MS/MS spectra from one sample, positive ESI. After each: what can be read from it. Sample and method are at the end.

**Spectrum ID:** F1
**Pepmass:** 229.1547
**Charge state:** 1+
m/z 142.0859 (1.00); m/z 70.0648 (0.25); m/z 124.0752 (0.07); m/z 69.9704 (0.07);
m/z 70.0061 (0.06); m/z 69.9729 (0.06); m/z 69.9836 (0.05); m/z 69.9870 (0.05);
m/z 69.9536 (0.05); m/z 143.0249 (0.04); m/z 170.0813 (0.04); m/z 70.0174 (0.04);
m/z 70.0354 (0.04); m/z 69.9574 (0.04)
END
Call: C11H21N2O3+; most likely C11H20N2O3 as [M+H]+. No structure assigned. A better scan would help confirm this. Retention 1.5 min.
Annotated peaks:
- 70.0648 = C4H8N+
- 124.0752 = C7H10NO+
- 142.0859 = C7H12NO2+ loss of C4H9NO
- 170.0813 = C8H12NO3+ loss of C3H9N

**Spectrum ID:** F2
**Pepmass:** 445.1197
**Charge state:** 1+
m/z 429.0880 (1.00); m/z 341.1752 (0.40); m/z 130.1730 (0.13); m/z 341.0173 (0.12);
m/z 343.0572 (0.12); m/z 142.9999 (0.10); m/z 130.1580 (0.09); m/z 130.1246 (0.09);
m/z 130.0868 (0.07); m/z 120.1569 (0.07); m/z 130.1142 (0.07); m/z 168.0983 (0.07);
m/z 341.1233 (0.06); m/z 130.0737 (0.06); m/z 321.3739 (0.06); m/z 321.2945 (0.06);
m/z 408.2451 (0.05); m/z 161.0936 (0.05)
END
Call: Reads as siloxane background ion. A better scan would help confirm this. Retention 2.0 min.

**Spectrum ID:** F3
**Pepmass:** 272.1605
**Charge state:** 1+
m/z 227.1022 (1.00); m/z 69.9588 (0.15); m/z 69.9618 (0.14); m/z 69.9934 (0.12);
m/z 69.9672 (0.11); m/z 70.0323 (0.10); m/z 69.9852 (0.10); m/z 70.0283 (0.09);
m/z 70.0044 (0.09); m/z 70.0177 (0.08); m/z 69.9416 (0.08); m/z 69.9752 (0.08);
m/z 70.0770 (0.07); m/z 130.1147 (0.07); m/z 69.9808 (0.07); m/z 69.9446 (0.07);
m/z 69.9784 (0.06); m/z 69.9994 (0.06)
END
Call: Mass differences fit C2H7N to 227.1022. Retention 2.4 min.

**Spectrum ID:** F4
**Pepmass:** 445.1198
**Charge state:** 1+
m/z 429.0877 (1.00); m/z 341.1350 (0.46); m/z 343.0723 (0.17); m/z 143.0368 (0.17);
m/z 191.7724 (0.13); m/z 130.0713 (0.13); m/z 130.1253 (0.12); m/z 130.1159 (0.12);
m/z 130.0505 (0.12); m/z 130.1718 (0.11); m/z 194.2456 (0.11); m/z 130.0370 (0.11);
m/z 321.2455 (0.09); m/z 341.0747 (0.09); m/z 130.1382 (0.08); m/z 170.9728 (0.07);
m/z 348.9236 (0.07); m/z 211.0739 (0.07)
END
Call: Reads as siloxane background ion. A better scan would help confirm this. Retention 2.9 min.

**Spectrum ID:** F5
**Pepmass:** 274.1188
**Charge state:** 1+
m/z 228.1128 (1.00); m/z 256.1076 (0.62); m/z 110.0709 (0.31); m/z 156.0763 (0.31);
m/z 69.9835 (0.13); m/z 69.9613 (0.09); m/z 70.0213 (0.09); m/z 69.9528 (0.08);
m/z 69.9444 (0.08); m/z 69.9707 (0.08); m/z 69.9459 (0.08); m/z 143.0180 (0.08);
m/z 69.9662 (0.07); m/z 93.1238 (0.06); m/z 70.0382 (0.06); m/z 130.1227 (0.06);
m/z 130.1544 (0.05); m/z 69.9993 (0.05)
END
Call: C14H16N3O3+; most likely C14H15N3O3 as [M+H]+. No structure assigned. A better scan would help confirm this. Retention 3.3 min.
Annotated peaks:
- 110.0709 = C5H8N3+
- 156.0763 = C6H10N3O2+
- 228.1128 = C13H14N3O+ loss of CH2O2
- 256.1076 = C14H14N3O2+ loss of H2O

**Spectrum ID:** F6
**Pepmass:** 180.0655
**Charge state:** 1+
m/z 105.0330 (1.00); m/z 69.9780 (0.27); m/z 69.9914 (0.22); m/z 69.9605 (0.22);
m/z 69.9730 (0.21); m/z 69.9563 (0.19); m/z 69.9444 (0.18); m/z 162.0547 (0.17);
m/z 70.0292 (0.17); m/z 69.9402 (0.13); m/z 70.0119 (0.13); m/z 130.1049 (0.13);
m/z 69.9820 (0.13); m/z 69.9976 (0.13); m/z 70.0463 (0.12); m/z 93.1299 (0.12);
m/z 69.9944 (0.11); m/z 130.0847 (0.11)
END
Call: Likely Hippuric acid, O=C(O)CNC(=O)c1ccccc1 or a close isomer (C9H9NO3, [M+H]+). Much of the strong signal is not assigned to this ion. Retention 3.5 min.

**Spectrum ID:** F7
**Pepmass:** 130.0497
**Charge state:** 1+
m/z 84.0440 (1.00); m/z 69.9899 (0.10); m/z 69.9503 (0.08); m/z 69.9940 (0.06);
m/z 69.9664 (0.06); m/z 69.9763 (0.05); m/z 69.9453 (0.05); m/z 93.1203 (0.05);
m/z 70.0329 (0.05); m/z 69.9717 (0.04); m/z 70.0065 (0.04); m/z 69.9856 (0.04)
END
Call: C5H8NO3+; most likely C5H7NO3 as [M+H]+. No structure assigned. Retention 3.6 min.
Annotated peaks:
- 84.0440 = C4H6NO+ loss of CH2O2

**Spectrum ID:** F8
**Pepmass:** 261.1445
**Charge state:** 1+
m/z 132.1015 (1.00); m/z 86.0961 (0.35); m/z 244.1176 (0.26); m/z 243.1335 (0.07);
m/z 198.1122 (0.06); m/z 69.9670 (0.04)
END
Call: Tentatively 2-[[(4S)-4-amino-4-carboxybutanoyl]amino]hexanoic acid, CCCCC(NC(=O)CCC(N)C(=O)O)C(=O)O or a related isomer (C11H20N2O5, [M+H]+). Retention 3.8 min.
Annotated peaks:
- 86.0961 = C5H12N+
- 132.1015 = C6H14NO2+
- 198.1122 = C10H16NO3+ loss of CH5NO2
- 243.1335 = C11H19N2O4+ loss of H2O
- 244.1176 = C11H18NO5+ loss of NH3

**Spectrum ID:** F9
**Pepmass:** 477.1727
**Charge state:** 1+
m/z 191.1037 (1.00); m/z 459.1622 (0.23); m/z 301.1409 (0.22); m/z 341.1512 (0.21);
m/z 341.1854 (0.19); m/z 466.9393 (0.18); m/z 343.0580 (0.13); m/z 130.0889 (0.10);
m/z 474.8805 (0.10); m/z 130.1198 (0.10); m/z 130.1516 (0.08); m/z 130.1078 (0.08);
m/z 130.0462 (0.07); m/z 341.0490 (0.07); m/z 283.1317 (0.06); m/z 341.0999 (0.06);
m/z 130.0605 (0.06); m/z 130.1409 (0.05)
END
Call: Ion formula probably C22H30NaO10+. Retention 4.0 min.
Annotated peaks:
- 191.1037 = C10H16NaO2+
- 283.1317 = C18H19O3+
- 301.1409 = C16H22NaO4+
- 341.0490 = C14H13O10+
- 341.0999 = C17H18NaO6+
- 459.1622 = C22H28NaO9+ loss of H2O

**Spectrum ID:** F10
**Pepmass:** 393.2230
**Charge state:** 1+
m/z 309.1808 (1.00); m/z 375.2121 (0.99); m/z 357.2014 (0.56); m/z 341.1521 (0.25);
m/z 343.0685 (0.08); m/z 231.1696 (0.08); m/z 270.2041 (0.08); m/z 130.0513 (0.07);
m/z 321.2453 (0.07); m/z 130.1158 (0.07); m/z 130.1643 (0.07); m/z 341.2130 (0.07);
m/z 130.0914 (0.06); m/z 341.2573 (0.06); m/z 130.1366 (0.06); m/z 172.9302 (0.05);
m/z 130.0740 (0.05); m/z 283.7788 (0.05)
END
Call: Mass differences fit H2O to 375.2121, 2 H2O to 357.2014. Formula candidates: C17H33N2O8+ (42% of fragment height). If right, neutral C17H32N2O8, [M+H]+. If C17H33N2O8+: fragment formulas: 375.2121 C17H31N2O7+, 357.2014 C17H29N2O6+, 309.1808 C16H25N2O4+, 231.1696 C11H23N2O3+. Retention 4.1 min.

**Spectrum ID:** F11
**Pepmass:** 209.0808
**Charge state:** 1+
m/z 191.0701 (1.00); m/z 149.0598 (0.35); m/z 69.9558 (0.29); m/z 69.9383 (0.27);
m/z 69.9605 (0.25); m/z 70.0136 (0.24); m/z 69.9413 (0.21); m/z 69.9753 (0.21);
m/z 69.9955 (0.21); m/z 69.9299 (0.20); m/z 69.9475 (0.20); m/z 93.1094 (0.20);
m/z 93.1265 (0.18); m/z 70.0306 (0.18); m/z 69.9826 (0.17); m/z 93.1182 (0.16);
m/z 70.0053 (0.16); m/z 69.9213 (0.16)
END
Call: Composition C11H13O4+; not identified further. Much of the strong signal is not assigned to this ion. Retention 4.7 min.

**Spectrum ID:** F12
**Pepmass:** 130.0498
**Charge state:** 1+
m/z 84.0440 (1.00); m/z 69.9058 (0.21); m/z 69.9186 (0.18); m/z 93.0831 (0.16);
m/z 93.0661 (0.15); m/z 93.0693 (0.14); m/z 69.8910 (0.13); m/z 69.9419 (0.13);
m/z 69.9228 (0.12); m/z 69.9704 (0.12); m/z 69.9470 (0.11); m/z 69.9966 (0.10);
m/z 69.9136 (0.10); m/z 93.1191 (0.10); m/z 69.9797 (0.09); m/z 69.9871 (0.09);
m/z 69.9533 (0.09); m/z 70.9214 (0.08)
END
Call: C5H8NO3+; most likely C5H7NO3 as [M+H]+. No structure assigned. Much of the strong signal is not assigned to this ion. Retention 6.0 min.

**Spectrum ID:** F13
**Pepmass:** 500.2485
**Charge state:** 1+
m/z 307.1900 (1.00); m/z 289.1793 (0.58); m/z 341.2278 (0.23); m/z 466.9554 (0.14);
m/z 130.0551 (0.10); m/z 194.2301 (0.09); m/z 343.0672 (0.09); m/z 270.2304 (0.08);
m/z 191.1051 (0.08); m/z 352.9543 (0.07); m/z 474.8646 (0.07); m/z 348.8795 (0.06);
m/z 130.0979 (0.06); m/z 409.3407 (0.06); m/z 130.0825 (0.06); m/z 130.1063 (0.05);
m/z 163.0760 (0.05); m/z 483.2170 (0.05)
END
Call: C24H38NO10+; most likely C24H34O10 as [M+NH4]+. No structure assigned. Retention 8.1 min.
Annotated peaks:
- 289.1793 = C18H25O3+
- 307.1900 = C18H27O4+

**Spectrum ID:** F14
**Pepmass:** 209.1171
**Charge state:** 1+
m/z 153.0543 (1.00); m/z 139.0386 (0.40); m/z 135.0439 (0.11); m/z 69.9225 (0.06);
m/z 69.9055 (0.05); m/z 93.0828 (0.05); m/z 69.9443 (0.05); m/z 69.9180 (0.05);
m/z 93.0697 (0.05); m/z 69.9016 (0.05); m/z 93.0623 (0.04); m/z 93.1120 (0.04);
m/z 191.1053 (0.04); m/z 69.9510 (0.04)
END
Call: Composition C12H17O3+; not identified further. A better scan would help confirm this. Retention 8.6 min.
Chance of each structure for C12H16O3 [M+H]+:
- Primin, CCCCCC1=CC(=O)C=C(OC)C1=O, p=12%
- not listed, p=88%
Annotated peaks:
- 93.0697 = C7H9+
- 135.0439 = C8H7O2+ loss of C4H10O
- 139.0386 = C7H7O3+ loss of C5H10
- 153.0543 = C8H9O3+ loss of C4H8
- 191.1053 = C12H15O2+ loss of H2O

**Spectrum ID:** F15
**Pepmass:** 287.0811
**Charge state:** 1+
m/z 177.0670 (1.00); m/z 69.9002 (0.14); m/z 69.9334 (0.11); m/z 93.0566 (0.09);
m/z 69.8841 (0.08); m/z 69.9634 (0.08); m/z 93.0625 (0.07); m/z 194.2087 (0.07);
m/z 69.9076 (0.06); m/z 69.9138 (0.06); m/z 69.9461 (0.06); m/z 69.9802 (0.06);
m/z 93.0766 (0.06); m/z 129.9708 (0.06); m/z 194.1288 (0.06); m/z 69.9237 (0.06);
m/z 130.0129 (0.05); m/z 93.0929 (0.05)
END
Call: Tentatively CCC1(COP(C)(=O)OC)COP(C)(=O)OC1 (C9H20O6P2, [M+H]+). A better scan would help confirm this. Retention 8.8 min.
Chance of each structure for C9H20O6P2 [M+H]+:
- CCC1(COP(C)(=O)OC)COP(C)(=O)OC1, p=52%
- not listed, p=48%
Annotated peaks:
- 177.0670 = C7H14O3P+

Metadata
Organism: Homo sapiens
Instrument: LTQ Orbitrap
This injection: time: 240 min; method: positive ionization, DDA, LTQ Orbitrap; material: urine; treatment: bilberry (Vaccinium myrtillus) supplement
Dataset: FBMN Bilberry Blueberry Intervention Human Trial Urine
